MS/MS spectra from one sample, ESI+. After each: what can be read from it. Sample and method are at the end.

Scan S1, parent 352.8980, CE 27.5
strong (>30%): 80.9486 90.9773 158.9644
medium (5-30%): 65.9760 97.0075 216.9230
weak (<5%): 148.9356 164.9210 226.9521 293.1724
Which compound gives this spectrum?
Reads as inorganic or metal-containing ion. RT = 8.8 min

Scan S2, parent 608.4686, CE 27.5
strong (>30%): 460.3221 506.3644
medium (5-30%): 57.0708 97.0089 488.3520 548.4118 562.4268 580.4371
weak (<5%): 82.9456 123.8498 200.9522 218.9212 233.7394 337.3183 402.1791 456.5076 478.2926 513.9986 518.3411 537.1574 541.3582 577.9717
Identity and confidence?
Candidate ion formulas, none certain: C39H62NO4+ (34% of fragment height). RT = 8.8 min

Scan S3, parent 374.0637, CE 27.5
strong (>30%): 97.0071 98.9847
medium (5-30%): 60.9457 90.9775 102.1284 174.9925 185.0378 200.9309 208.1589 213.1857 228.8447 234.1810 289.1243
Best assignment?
Reads as inorganic or metal-containing ion. This scan alone may not settle the call. RT = 8.8 min

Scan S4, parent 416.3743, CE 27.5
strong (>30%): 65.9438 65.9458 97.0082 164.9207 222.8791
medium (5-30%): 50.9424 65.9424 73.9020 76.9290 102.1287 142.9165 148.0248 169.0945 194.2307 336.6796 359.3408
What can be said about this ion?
Ion formula probably C24H50NO4+. This scan alone may not settle the call. Much of the strong signal is not assigned to this ion. RT = 8.7 min

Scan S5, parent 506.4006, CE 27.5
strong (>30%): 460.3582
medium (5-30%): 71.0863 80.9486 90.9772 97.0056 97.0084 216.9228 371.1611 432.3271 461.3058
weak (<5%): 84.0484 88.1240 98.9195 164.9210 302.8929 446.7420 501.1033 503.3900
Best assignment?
Precursor loses C2H6O to 460.3582. Candidate ion formulas, none certain: C34H52NO2+ (30% of fragment height). RT = 8.8 min

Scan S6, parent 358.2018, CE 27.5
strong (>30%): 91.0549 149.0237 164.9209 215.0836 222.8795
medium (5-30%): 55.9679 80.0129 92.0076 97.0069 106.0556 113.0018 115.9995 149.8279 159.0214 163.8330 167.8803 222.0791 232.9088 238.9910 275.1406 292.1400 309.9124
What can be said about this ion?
Ion formula probably C21H28NO4+. This spectrum alone may not be enough to confirm it. Much of the strong signal is not assigned to this ion. RT = 8.8 min

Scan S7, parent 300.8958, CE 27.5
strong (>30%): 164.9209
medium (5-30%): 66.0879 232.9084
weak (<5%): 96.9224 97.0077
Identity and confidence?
Reads as inorganic or metal-containing ion. The spectrum may be mixed. RT = 8.8 min

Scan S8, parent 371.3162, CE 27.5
strong (>30%): 71.0864 [C5H11+] 101.0603 [C5H9O2+] 111.0446 [C6H7O2+] 129.0550 [C6H9O3+] 147.0655 [C6H11O4+]
medium (5-30%): 57.0708 [C4H9+ from *CCCC] 90.9773 91.0582 97.0069 107.9675 133.1048 166.9169 171.1019 [C9H15O3+] 189.1127 [C9H17O4+ loss of C13H26] 268.2642 285.0103 329.0852 345.0678
weak (<5%): 73.0476 82.9457 98.9196 326.3436
What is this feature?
[M+H]+ of C22H42O4, probably Di(2-ethylhexyl) adipate, CCCCC(CC)COC(=O)CCCCC(=O)OCC(CC)CCCC. RT = 8.8 min.
Candidates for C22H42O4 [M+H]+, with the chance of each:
- 0.86 Di(2-ethylhexyl) adipate, CCCCC(CC)COC(=O)CCCCC(=O)OCC(CC)CCCC
- 0.14 something else

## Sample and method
Organism or sample type: Homo sapiens
Instrument: Thermo Q Exactive Orbitrap
This injection: material: Adipocyte spheroids; treatment: adipogenic differentiation cocktail; extract: hexane phase; method: hexane phase; reversed phase C18; positive mode; time: day 0; strain: TERT-hWA
Project: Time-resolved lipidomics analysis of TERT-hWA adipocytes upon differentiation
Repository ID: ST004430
